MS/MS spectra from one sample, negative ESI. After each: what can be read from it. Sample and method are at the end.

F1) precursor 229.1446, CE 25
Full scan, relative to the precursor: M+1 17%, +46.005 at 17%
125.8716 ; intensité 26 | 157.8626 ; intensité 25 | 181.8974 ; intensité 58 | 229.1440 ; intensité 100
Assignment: Ion formula C12H21O4-; adduct and structure open. A better scan would help confirm this. It comes off at 171 s.

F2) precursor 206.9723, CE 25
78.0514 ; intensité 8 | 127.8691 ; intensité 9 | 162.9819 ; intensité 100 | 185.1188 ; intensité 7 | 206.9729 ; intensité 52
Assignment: Likely inorganic or metal-containing ion. The spectrum may be mixed. It comes off at 171 s.

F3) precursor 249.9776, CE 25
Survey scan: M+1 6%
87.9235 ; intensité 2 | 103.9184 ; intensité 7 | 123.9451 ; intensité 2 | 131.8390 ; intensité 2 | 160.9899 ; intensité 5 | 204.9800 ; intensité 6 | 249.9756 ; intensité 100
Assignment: Likely inorganic or metal-containing ion. It comes off at 172 s.

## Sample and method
Organism or sample type: Homo sapiens
Instrument: Thermo Q Exactive Orbitrap
Sample metadata: blank injection
Study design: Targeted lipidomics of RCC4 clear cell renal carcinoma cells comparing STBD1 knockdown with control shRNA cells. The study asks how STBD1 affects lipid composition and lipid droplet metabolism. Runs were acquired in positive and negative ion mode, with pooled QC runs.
This injection: extract: methanol-chloroform lipid extraction; material: renal cancer cells; method: negative ion mode; medium: DMEM with 10% fetal bovine serum; genotype: control shRNA (shNC); strain: RCC4
Study: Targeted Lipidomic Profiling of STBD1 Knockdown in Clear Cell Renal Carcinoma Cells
